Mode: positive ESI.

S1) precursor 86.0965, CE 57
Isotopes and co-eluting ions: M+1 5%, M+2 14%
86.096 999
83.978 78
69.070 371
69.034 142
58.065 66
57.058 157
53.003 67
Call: Likely formula C5H11N ([M+H]+, ion C5H12N+). RT = 360 s.
Peaks: 58.065 = C3H8N+; 69.070 = C5H9+; 86.096 = C5H12N+ (precursor)
Possible structures for C5H11N [M+H]+ (probability): 7% pentan-2-imine, CCCC(C)=N; 7% Piperidine, C1CCNCC1; 86% other

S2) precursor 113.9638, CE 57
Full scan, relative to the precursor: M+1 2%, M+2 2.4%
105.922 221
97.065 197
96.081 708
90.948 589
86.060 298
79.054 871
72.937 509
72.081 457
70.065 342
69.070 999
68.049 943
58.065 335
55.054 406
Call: Likely iron adduct ion: FeC2H4NO+. RT = 360 s

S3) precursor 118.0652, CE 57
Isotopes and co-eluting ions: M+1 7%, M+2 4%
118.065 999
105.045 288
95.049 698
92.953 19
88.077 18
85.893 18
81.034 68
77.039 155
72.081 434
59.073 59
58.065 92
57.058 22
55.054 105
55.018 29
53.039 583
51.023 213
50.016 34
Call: The ion is C8H8N+. RT = 360 s

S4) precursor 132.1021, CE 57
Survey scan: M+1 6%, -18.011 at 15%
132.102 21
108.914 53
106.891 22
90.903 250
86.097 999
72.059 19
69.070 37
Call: Tentatively Leucine, CC(C)CC(N)C(=O)O or a related isomer (C6H13NO2, [M+H]+). Likely class: Carboxylic acids and derivatives. RT = 361 s.
Peaks: 86.097 = C5H12N+; 132.102 = C6H14NO2+ (precursor)
Possible structures for C6H13NO2 [M+H]+ (probability): 55% Leucine, CC(C)CC(N)C(=O)O; 10% Isoleucine, CCC(C)C(N)C(=O)O; 35% other

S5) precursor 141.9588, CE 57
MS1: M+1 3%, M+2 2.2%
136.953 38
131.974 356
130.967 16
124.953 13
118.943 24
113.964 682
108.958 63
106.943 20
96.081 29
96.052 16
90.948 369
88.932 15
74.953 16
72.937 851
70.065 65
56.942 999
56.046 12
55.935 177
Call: Likely inorganic or metal-containing ion. RT = 362 s

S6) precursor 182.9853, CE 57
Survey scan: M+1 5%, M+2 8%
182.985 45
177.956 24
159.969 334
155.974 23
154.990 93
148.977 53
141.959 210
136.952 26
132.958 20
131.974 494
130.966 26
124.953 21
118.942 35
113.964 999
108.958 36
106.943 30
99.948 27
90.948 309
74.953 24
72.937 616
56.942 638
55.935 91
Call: Likely inorganic or metal-containing ion. RT = 362 s

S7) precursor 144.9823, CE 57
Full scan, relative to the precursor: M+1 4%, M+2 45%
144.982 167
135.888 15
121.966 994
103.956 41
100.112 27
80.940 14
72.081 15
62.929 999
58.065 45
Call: Likely inorganic or metal-containing ion. RT = 363 s

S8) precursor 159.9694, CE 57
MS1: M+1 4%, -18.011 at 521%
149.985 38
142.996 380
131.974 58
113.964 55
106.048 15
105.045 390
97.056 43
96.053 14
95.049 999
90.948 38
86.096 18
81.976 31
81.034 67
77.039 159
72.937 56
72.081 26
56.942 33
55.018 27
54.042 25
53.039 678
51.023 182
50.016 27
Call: No formula scored well. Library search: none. RT = 363 s

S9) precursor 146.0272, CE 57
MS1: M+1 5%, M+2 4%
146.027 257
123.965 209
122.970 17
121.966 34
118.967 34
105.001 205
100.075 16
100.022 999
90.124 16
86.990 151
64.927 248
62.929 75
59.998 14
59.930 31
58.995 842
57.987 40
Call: Likely formula C5H7NO2S ([M+H]+, ion C5H8NO2S+). Likely class: Carboxylic acids and derivatives. RT = 363 s.
Peaks: 58.995 = C2H3S+; 86.990 = C3H3OS+; 100.022 = C4H6NS+; 105.001 = C3H5O2S+; 146.027 = C5H8NO2S+ (precursor)
Possible structures for C5H7NO2S [M+H]+ (probability): 39% 2-methyl-4,5-dihydro-1,3-thiazole-4-carboxylic acid, CC1=NC(C(=O)O)CS1; 6% 5-methyl-2H-1,3-thiazole-5-carboxylic acid, CC1(C(=O)O)C=NCS1; 5% 2-methyl-5H-1,3-thiazole-2-carboxylic acid, CC1(C(=O)O)N=CCS1; 5% 3,6-dihydro-2H-1,4-thiazine-3-carboxylic acid, O=C(O)C1CSCC=N1; 45% other

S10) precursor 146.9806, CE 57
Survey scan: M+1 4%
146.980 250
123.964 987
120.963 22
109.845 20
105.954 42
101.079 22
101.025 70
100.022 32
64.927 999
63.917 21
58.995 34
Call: Likely inorganic or metal-containing ion. RT = 364 s

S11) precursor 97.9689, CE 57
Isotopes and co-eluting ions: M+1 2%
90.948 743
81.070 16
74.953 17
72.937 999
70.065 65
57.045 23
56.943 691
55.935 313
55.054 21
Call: Likely inorganic or metal-containing ion. RT = 364 s

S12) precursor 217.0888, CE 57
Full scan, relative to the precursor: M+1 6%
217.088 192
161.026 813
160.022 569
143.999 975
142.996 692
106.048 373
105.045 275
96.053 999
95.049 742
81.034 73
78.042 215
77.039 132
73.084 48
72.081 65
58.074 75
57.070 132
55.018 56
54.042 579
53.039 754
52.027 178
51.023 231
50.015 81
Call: Likely magnesium adduct ion: MgC4H16N3O4Na+. RT = 364 s

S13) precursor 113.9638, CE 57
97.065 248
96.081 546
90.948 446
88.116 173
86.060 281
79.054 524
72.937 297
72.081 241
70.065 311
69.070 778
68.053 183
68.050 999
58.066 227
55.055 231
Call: Likely iron adduct ion: FeC2H4NO+. A better scan would help confirm this. The spectrum may be mixed. RT = 365 s

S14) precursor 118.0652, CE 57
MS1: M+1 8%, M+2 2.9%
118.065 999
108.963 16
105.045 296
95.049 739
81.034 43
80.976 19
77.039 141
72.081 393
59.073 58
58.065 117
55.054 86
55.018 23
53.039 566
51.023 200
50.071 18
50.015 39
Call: The ion is C8H8N+. RT = 365 s

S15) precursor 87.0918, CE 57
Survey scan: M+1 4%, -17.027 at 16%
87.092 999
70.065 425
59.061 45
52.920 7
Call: Likely formula C4H10N2 ([M+H]+, ion C4H11N2+). RT = 365 s.
Peaks: 59.061 = C2H7N2+; 70.065 = C4H8N+; 87.092 = C4H11N2+ (precursor)

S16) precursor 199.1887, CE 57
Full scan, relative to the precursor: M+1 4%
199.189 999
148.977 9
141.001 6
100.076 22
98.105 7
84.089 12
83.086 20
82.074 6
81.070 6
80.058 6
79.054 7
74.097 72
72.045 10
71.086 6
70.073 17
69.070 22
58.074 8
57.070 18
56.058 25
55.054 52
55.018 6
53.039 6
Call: Low-mass fragments fit 74.097 C4H12N+. No formula scored well. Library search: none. RT = 366 s

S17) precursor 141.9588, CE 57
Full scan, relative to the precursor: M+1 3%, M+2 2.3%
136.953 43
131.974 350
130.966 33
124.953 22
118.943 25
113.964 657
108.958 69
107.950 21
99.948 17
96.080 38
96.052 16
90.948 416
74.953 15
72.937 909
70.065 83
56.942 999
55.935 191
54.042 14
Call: Likely inorganic or metal-containing ion. RT = 367 s

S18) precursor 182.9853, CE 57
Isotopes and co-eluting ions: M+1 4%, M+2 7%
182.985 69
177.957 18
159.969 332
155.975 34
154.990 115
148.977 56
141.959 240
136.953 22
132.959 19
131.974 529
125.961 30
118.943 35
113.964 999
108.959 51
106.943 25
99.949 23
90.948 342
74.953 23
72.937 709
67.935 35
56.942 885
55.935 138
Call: Likely inorganic or metal-containing ion. RT = 367 s

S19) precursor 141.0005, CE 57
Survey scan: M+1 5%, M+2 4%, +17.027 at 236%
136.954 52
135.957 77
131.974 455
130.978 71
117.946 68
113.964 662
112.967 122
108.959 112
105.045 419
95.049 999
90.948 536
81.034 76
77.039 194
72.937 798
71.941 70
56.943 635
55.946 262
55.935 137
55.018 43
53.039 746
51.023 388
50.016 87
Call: Likely inorganic or metal-containing ion. RT = 367 s

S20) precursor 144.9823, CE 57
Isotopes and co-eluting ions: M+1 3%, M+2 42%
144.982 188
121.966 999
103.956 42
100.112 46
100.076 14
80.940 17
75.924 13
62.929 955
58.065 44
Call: Likely inorganic or metal-containing ion. RT = 368 s

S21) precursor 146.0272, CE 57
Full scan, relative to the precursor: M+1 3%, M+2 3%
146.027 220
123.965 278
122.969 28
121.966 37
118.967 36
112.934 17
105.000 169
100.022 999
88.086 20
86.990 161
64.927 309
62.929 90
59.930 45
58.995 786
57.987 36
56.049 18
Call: Likely formula C5H7NO2S ([M+H]+, ion C5H8NO2S+). Likely class: Carboxylic acids and derivatives. RT = 368 s.
Peaks: 58.995 = C2H3S+; 86.990 = C3H3OS+; 100.022 = C4H6NS+; 105.000 = C3H5O2S+; 146.027 = C5H8NO2S+ (precursor)
Possible structures for C5H7NO2S [M+H]+ (probability): 39% 2-methyl-4,5-dihydro-1,3-thiazole-4-carboxylic acid, CC1=NC(C(=O)O)CS1; 6% 5-methyl-2H-1,3-thiazole-5-carboxylic acid, CC1(C(=O)O)C=NCS1; 5% 2-methyl-5H-1,3-thiazole-2-carboxylic acid, CC1(C(=O)O)N=CCS1; 5% 3,6-dihydro-2H-1,4-thiazine-3-carboxylic acid, O=C(O)C1CSCC=N1; 45% other

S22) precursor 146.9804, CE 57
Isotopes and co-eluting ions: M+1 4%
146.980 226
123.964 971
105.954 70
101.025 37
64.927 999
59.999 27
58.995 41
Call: Likely inorganic or metal-containing ion. RT = 368 s

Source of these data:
Study organism: Eggerthella lenta
Mass spectrometer: Thermo Q Exactive HF hybrid Orbitrap
Run details: material: Bacterial culture supernatant; chromatography: HILIC; ACQUITY UPLC BEH Amide (150 x 2.1mm,1.7um)
Data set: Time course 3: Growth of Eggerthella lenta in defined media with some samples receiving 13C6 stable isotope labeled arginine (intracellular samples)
